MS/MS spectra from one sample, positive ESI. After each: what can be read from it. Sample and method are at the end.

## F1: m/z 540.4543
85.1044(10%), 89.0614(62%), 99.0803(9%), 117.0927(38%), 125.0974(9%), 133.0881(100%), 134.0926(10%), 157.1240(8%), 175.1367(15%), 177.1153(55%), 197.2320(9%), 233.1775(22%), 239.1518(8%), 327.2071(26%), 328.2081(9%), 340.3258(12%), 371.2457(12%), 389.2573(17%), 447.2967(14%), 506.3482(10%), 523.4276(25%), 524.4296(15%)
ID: Tentative composition C28H62NO8+. A better scan would help confirm this. tR 7.9 min.
Assigned peaks: 523.4276: C28H59O8+ (loss of NH3); 327.2071: C14H31O8+; 239.1518: C10H23O6+; 233.1775: C12H25O4+; 157.1240: C9H17O2+; 125.0974: C8H13O+; 117.0927: C6H13O2+; 99.0803: C6H11O+

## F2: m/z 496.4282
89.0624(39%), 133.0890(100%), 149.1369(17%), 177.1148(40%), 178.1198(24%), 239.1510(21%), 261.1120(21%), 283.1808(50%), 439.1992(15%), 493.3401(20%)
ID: Tentative composition C26H58NO7+. A better scan would help confirm this. tR 7.9 min.
Assigned peaks: 239.1510: C10H23O6+

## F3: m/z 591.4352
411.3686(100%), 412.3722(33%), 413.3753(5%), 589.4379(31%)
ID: Tentative composition C35H59O7+. A better scan would help confirm this. tR 8.0 min.
Structure candidates for C35H58O7 [M+H]+, most likely first: CCC(CCC(C)C1CCC2C3C(=O)C=C4CC(OC5OC(CO)C(O)C(O)C5O)CCC4(C)C3CCC12C)C(C)C, p=0.34; none of these, p=0.66
Assigned peaks: 411.3686: C29H47O+

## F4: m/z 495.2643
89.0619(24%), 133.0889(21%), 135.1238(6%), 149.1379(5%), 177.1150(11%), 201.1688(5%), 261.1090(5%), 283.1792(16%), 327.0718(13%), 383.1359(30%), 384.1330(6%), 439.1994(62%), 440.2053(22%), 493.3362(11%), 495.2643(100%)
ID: Neutral losses: C4H8 to 439.1994. Fragments with one fitting formula: 89.0619 C4H9O2+. Commonly read as 89.0619 (polyethylene glycol unit), though other structures fit. No formula scored well. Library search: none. tR 8.0 min.

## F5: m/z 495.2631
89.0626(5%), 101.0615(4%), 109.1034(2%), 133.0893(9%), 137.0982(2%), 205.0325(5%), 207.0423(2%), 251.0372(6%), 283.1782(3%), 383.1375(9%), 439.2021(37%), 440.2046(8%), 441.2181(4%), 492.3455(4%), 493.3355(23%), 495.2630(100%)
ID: Tentative composition C30H40O4P+. A better scan would help confirm this. tR 8.1 min.

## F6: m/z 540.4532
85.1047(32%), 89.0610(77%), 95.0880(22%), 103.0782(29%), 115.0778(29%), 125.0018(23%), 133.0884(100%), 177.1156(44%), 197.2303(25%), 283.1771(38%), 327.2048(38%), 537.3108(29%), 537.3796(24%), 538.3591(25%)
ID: Ion formula C28H62NO8+; adduct and structure open. Likely class: Organooxygen compounds. A better scan would help confirm this. tR 8.1 min.
Assigned peaks: 327.2048: C14H31O8+; 283.1771: C12H27O7+; 115.0778: C6H11O2+

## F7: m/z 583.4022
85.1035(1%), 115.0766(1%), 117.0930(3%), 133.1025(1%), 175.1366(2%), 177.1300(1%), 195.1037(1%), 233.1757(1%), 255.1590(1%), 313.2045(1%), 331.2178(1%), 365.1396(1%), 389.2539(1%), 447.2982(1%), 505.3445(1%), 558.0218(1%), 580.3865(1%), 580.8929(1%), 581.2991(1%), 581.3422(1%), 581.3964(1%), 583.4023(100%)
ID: Fragments with one fitting formula: 85.1035 C6H13+. No formula scored well. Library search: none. tR 8.2 min.

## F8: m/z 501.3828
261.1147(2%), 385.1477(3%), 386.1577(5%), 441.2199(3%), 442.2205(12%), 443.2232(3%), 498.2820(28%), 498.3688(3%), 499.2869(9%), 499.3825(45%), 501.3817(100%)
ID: Tentative composition C26H54NaO7+. Another ion of the same compound would help confirm this. tR 8.2 min.

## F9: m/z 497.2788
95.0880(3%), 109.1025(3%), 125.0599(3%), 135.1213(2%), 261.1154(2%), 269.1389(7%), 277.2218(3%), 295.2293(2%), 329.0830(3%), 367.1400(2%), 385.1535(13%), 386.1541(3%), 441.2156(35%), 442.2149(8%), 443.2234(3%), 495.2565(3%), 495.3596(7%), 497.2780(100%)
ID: [M+Na]+ of C28H43O4P; best candidate, uncertain: bis(2,4-ditert-butylphenyl) hydrogen phosphate, CC(C)(C)c1ccc(OP(=O)(O)Oc2ccc(C(C)(C)C)cc2C(C)(C)C)c(C(C)(C)C)c1. Likely class: Organic phosphoric acids and derivatives. Another ion of the same compound would help confirm this. tR 8.2 min.
Assigned peaks: 497.2780: C28H43NaO4P+ precursor; 441.2156: C24H35NaO4P+ (loss of C4H8); 385.1535: C20H27NaO4P+; 109.1025: C8H13+; 95.0880: C7H11+

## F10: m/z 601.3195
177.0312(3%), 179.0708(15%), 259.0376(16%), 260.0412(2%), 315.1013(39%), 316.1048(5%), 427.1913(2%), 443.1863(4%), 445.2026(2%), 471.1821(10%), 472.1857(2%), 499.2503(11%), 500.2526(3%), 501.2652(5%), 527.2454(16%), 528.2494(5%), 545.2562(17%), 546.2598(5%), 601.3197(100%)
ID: Ion C28H51NaO10P+, likely [M+Na]+ of C28H51O10P; structure open. A better scan would help confirm this. tR 8.3 min.
Assigned peaks: 601.3197: C28H51NaO10P+ precursor; 545.2562: C24H43NaO10P+ (loss of C4H8); 527.2454: C24H41NaO9P+ (loss of C4H10O); 471.1821: C20H33NaO9P+

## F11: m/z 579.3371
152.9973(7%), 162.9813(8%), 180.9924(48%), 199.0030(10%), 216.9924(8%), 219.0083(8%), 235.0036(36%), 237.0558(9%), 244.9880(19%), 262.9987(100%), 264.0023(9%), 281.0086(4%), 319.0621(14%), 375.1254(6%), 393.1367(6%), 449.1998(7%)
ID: Tentative composition C28H52O10P+. A better scan would help confirm this. tR 8.3 min.

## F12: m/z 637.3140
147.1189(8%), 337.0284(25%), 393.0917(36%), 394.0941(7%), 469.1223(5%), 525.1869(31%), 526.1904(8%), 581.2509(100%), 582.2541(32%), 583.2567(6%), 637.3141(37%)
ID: Neutral losses: C4H8 to 581.2509. Formula candidates: C29H49O15+ (98% of fragment height). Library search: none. tR 8.3 min.

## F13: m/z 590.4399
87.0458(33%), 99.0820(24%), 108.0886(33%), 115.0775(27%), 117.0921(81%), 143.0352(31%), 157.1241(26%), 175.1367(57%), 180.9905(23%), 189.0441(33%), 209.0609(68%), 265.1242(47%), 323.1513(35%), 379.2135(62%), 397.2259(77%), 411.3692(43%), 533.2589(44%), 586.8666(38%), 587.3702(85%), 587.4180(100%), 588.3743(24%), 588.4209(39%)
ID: Fragments with one fitting formula: 87.0458 C4H7O2+. No formula scored well. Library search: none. tR 8.4 min.

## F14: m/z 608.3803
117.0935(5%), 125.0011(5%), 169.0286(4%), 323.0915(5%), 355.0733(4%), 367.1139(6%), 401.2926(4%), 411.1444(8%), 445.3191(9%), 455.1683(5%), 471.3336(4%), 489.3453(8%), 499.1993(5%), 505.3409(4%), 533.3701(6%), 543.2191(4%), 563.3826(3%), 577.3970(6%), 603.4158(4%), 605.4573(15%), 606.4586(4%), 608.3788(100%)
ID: Fragments with one fitting formula: 117.0935 C6H13O2+. No formula scored well. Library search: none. tR 8.4 min.

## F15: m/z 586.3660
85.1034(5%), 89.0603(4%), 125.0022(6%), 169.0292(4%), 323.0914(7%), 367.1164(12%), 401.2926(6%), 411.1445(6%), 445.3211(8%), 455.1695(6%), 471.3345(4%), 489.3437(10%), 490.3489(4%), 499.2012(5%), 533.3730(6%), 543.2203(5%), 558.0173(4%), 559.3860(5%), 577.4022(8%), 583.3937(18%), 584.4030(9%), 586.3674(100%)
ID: Fragments with one fitting formula: 89.0603 C4H9O2+, 85.1034 C6H13+. Commonly read as 89.0603 (polyethylene glycol unit), though other structures fit. No formula scored well. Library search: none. tR 8.5 min.

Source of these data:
Sample origin: Homo sapiens
Instrument: maXis
Preparation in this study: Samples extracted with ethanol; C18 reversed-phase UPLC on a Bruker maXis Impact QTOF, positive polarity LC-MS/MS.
Clinical group: healthy late preterm infant
Material: feces
Method: C18 RP-UPLC maXis Impact positive mode
